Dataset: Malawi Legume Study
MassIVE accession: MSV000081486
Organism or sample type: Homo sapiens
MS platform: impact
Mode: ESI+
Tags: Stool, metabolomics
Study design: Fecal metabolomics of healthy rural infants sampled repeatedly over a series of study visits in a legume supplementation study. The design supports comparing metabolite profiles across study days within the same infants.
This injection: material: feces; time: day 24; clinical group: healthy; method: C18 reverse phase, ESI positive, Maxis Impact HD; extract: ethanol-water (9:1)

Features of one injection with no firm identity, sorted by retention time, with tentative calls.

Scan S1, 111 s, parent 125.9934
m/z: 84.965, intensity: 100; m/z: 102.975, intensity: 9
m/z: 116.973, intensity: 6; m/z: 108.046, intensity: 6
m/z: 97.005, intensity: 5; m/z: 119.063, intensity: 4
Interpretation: Reads as inorganic or metal-containing ion.

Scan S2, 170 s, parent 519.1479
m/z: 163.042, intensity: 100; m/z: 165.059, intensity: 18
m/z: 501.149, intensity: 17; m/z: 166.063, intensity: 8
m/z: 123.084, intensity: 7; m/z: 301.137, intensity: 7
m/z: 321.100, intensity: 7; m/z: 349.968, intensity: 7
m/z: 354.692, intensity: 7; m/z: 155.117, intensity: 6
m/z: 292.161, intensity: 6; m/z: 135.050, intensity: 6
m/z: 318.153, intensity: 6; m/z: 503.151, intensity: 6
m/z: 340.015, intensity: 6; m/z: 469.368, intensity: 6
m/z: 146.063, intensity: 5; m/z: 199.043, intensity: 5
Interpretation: Best ion formula, uncertain: C25H27O12+. This scan alone may not settle the call. Much of the strong signal is not assigned to this ion.

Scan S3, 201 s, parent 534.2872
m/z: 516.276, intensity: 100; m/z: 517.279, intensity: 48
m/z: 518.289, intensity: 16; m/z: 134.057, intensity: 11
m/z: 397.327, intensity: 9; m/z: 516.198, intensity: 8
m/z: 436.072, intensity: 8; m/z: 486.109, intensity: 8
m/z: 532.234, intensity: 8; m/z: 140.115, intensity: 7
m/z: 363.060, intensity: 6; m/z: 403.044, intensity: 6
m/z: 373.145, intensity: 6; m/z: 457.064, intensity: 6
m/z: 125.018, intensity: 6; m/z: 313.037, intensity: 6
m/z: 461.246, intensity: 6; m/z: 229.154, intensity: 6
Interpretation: Mass differences fit H2O to 516.276. Best ion formula, uncertain: C27H45NNaO6S+. Another ion of the same compound would help confirm this.

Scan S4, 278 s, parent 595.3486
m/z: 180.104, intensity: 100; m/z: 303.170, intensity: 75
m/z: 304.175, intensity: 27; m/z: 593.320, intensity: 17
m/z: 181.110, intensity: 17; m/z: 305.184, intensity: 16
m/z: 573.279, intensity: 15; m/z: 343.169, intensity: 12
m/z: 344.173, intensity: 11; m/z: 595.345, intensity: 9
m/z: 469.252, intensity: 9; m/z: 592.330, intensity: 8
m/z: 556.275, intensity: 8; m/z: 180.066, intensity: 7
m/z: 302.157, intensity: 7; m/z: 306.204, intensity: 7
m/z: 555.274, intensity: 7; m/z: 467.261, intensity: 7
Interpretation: Fragment formulas: 469.252 C30H33N2O3+, 343.169 C24H23O2+, 303.170 C17H23N2O3+, 180.066 C9H10NO3+. Best ion formula, uncertain: C33H47N4O6+.

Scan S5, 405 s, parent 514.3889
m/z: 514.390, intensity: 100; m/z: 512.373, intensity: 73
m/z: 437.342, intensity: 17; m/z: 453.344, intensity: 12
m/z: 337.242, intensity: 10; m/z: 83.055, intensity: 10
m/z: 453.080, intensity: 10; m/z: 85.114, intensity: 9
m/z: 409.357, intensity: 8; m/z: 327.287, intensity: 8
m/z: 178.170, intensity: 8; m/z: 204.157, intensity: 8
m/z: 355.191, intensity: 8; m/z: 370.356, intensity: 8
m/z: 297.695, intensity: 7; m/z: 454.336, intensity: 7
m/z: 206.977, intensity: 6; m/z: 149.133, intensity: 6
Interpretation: Assigned ions: 437.342 C30H45O2+, 327.287 C20H39O3+. Best ion formula, uncertain: C32H52NO4+.

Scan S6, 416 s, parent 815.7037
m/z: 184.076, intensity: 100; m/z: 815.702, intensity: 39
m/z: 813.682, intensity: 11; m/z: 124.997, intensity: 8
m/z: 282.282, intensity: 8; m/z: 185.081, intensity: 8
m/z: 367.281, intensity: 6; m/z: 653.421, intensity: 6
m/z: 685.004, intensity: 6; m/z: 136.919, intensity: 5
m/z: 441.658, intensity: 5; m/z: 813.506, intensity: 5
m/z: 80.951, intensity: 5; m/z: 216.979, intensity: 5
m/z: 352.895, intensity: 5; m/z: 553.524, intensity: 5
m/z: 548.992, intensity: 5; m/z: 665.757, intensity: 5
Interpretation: Peaks explained: 282.282 C18H36NO+, 184.076 C12H10NO+, 124.997 C4HN2O3+. C47H96N2O6P+; most likely C47H95N2O6P as [M+H]+. No structure assigned. Class: Sphingolipids.

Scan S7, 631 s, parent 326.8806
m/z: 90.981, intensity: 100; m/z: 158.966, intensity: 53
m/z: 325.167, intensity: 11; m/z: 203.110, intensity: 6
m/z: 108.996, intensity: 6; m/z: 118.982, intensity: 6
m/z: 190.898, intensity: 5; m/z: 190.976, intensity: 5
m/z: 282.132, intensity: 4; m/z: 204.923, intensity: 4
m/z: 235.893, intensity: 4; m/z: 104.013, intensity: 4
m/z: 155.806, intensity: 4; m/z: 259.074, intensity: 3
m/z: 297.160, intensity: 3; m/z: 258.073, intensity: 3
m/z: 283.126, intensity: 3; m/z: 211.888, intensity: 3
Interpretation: Reads as inorganic or metal-containing ion. This scan alone may not settle the call.
